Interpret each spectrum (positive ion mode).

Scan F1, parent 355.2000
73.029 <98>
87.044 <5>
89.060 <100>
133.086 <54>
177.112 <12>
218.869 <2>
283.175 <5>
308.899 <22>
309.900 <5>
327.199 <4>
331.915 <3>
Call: By mass alone: 89.060 C4H9O2+, 87.044 C4H7O2+, 73.029 C3H5O2+. Eluted at 10.1 min.

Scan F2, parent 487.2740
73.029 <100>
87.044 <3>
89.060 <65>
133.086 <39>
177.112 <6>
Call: Tentative composition C21H43O12+. (p = 0.54). Eluted at 10.1 min.
Peak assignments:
73.029 C3H5O2+
89.060 C4H9O2+
177.112 C8H17O4+
Structure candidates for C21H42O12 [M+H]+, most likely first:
0.14 O=COCCOCCOCCOCCOCCOCCOCCOCCOCCOCCO (in silico)
0.86 something else

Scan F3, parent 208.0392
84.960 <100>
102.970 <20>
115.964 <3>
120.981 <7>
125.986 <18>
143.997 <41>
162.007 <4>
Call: Likely calcium adduct ion: CaC7H10N3O2+. (p = 0.80). Eluted at 10.1 min.

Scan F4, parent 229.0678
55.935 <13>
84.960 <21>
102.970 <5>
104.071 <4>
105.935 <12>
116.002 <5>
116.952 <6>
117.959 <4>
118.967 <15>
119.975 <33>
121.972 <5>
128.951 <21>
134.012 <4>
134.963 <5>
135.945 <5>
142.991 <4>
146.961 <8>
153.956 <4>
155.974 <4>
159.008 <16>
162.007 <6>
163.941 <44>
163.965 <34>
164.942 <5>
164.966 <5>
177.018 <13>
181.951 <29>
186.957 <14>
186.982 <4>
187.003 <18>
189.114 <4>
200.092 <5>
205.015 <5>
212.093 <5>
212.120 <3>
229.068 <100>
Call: Reads as inorganic or metal-containing ion. This scan alone may not settle the call. (p = 0.78). Eluted at 10.1 min.

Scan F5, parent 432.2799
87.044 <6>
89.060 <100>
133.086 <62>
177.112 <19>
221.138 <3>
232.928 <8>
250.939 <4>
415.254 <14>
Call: Likely Nonaethylene glycol, OCCOCCOCCOCCOCCOCCOCCOCCOCCO (C18H38O10, [M+NH4]+). (p = 0.88). Eluted at 10.1 min.
Peak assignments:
87.044 C4H7O2+
89.060 C4H9O2+ from *CCOCCO
177.112 C8H17O4+ from *CCOCCOCCOCCO
415.254 C18H39O10+ (loss of NH3)
Structure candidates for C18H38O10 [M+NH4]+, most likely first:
0.88 Nonaethylene glycol, OCCOCCOCCOCCOCCOCCOCCOCCOCCO
0.12 something else

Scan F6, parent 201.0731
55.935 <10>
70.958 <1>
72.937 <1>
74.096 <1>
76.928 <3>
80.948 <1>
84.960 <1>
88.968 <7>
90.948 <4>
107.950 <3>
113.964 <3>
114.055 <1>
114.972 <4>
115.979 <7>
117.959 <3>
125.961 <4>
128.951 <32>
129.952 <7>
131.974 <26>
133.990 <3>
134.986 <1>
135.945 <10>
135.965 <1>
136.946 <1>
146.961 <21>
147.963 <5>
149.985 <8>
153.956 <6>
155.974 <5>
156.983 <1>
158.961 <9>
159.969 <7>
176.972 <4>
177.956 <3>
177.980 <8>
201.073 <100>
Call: Reads as inorganic or metal-containing ion. (p = 0.80). Eluted at 10.1 min.

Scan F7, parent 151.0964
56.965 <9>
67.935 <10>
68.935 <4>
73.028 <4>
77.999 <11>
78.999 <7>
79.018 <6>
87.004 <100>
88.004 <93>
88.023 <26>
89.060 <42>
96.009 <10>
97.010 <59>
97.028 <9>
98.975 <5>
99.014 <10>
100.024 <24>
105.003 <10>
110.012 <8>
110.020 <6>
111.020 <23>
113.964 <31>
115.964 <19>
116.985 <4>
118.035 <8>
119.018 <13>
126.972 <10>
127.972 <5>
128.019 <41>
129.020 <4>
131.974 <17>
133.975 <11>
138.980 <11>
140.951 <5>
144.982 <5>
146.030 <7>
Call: The ion is C6H15O4+. Some main peaks are unassigned, so the spectrum may be mixed. Eluted at 10.2 min.

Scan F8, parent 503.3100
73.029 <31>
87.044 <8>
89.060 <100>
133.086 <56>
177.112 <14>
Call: By mass alone: 89.060 C4H9O2+, 87.044 C4H7O2+, 73.029 C3H5O2+. Formula candidates: C26H48O7P+ (90% of fragment height). Eluted at 10.2 min.

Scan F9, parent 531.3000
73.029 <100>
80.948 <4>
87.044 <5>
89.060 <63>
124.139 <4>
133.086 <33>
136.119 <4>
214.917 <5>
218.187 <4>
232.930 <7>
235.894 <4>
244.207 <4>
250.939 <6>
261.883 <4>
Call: Tentative composition C23H47O13+. (p = 0.70). Eluted at 10.2 min.
Peak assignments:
73.029 C3H5O2+
87.044 C4H7O2+
89.060 C4H9O2+
Structure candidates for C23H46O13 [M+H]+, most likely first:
0.11 O=C(O)CCOCCOCCOCCOCCOCCOCCOCCOCCOCCOCCO
0.07 O=COCCOCCOCCOCCOCCOCCOCCOCCOCCOCCOCCO (in silico)
0.06 COC(=O)COCCOCCOCCOCCOCCOCCOCCOCCOCCOCCO
0.76 something else

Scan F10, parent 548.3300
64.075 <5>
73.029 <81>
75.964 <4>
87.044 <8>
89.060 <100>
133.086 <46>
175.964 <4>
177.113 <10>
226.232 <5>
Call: C23H50NO13+; most likely C23H46O13 as [M+NH4]+. No structure assigned. Likely class: Carboxylic acids and derivatives. (p = 0.87). Eluted at 10.2 min.
Peak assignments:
73.029 C3H5O2+
87.044 C4H7O2+
89.060 C4H9O2+
177.113 C8H17O4+
Structure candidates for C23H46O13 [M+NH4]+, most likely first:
0.20 O=COCCOCCOCCOCCOCCOCCOCCOCCOCCOCCOCCO (in silico)
0.80 something else

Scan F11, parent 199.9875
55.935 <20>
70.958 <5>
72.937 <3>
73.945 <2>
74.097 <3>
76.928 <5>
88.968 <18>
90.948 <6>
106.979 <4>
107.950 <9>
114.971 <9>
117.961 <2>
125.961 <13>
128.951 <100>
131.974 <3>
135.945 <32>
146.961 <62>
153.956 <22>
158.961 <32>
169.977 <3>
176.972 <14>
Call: Reads as inorganic or metal-containing ion. (p = 0.80). Eluted at 10.2 min.

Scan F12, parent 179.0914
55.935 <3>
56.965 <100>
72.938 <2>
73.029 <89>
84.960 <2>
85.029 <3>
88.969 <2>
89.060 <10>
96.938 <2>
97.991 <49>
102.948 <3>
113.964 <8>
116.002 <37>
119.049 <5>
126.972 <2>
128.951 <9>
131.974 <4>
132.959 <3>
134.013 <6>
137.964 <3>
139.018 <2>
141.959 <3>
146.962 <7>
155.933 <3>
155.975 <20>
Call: By mass alone: 89.060 C4H9O2+, 73.029 C3H5O2+. Eluted at 10.2 min.

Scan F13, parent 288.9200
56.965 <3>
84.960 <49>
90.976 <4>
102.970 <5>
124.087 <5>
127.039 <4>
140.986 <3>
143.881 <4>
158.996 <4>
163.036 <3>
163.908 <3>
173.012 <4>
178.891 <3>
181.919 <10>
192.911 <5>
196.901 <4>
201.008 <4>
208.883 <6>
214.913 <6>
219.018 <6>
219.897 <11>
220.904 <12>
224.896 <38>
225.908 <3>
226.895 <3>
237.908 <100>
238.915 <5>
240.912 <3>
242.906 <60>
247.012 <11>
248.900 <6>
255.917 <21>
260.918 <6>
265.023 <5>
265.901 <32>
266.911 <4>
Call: Reads as inorganic or metal-containing ion. (p = 0.80). Eluted at 10.2 min.

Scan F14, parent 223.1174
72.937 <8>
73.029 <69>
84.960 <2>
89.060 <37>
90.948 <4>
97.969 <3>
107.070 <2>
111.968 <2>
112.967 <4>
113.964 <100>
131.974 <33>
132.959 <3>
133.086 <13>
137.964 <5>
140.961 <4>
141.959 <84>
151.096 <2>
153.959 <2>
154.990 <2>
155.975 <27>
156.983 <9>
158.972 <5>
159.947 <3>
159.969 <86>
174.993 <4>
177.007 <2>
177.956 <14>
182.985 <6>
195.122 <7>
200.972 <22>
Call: The ion is C9H19O6+. Some main peaks are unassigned, so the spectrum may be mixed. Eluted at 10.3 min.

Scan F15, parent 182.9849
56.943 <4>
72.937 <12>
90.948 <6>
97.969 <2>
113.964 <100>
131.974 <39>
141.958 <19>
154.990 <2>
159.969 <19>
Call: Reads as inorganic or metal-containing ion. (p = 0.80). Eluted at 10.3 min.

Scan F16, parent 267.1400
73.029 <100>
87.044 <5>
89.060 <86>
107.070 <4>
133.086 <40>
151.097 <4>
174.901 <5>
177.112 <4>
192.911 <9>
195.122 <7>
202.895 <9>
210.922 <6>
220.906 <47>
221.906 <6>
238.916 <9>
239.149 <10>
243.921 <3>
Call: By mass alone: 89.060 C4H9O2+, 73.029 C3H5O2+. Eluted at 10.3 min.

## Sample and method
Instrument: Q Exactive
Study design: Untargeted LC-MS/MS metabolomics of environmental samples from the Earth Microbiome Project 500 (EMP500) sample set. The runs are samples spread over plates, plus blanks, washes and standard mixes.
Run type: blank
Method: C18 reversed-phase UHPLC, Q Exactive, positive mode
Dataset: EMP 500 Metabolomics
MassIVE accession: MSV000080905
